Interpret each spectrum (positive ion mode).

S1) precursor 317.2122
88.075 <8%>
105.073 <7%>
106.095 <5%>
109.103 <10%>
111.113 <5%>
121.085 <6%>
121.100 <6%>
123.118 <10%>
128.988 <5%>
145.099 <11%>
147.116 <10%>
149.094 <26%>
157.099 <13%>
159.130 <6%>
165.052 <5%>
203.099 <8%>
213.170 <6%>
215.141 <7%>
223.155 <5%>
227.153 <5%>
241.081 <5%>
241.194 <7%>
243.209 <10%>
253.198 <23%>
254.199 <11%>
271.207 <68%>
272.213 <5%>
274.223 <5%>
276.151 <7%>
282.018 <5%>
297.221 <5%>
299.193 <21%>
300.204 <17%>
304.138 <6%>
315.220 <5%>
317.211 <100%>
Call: Ion formula probably C20H29O3+. Elutes at 334 s.

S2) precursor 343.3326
88.075 <3%>
282.279 <94%> <C18H36NO+ (C2H7NO lost)>
283.280 <18%>
326.305 <15%> <C20H40NO2+ (NH3 lost)>
327.314 <5%>
341.212 <6%>
343.332 <100%> <C20H43N2O2+ (precursor)>
Call: Likely formula C20H42N2O2 ([M+H]+, ion C20H43N2O2+). Estimated probability 0.96. Elutes at 336 s.
Structure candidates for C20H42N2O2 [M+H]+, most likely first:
N-[2-(2-hydroxyethylamino)ethyl]hexadecanamide, CCCCCCCCCCCCCCCC(=O)NCCNCCO (0.30)
CCCCCCCCCCCCCCCC(=O)N(CCN)CCO (in silico) (0.09)
none of these (0.61)

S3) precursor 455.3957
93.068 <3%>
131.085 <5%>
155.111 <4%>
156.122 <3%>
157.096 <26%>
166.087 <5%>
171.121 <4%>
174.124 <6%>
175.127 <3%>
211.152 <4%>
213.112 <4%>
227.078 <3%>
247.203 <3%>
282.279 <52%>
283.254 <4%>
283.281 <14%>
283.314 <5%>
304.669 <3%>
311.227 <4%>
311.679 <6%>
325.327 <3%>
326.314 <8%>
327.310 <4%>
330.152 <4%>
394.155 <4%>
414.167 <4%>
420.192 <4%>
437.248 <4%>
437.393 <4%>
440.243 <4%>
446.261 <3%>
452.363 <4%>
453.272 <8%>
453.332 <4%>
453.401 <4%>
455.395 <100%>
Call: Candidate ion formulas, none certain: C25H51N4O3+ (score 0.09, explains 32%). Fragments with one fitting formula: 131.085 C10H11+. Elutes at 336 s.

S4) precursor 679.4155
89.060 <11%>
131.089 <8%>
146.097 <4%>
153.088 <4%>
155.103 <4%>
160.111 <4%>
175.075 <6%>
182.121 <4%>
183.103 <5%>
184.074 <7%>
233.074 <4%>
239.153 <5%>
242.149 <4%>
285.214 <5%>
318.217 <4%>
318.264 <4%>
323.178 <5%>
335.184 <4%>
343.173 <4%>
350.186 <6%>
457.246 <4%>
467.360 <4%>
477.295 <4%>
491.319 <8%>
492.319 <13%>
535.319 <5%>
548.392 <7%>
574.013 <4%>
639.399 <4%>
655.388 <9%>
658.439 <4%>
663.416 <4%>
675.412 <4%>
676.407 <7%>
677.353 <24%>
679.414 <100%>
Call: Fragments with one fitting formula: 160.111 C11H14N+, 89.060 C4H9O2+. Possible markers: 89.060 (polyethylene glycol unit). Elutes at 335 s.

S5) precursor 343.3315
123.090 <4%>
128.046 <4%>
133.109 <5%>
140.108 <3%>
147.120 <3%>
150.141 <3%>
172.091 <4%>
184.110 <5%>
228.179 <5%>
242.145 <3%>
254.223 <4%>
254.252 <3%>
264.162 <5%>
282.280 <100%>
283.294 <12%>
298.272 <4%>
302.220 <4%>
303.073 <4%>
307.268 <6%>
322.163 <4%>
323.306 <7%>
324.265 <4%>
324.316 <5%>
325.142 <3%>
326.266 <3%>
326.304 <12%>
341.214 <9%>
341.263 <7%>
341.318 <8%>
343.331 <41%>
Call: Likely formula C20H42N2O2 ([M+H]+, ion C20H43N2O2+). Elutes at 334 s.

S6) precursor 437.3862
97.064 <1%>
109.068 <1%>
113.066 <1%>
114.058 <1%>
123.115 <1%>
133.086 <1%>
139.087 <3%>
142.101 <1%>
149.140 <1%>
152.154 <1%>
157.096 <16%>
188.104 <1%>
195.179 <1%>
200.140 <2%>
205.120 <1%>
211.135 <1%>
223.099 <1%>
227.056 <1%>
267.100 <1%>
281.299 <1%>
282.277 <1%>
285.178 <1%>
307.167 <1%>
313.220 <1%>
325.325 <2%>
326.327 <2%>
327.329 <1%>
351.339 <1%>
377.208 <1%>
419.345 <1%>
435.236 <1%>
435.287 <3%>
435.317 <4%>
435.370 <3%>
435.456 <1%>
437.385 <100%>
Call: Fragments with one fitting formula: 139.087 C7H11N2O+, 133.086 C6H13O3+. Elutes at 339 s.

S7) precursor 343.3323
282.279 <100%> <C18H36NO+ (C2H7NO lost)>
283.283 <17%>
326.305 <19%> <C20H40NO2+ (NH3 lost)>
341.210 <4%>
343.332 <90%> <C20H43N2O2+ (precursor)>
Call: Likely formula C20H42N2O2 ([M+H]+, ion C20H43N2O2+). A better scan would help confirm this. Estimated probability 0.76. Elutes at 337 s.

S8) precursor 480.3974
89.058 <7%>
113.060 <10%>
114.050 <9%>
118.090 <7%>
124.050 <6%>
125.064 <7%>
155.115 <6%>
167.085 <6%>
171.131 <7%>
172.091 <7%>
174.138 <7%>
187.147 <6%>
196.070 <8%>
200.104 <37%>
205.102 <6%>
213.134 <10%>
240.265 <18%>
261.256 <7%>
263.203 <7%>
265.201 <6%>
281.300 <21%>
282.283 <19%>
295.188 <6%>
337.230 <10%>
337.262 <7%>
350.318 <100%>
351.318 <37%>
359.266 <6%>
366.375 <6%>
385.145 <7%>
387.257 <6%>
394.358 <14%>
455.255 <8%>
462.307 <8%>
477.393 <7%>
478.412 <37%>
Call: Fragments with one fitting formula: 124.050 C5H6N3O+, 113.060 C6H9O2+. Elutes at 338 s.
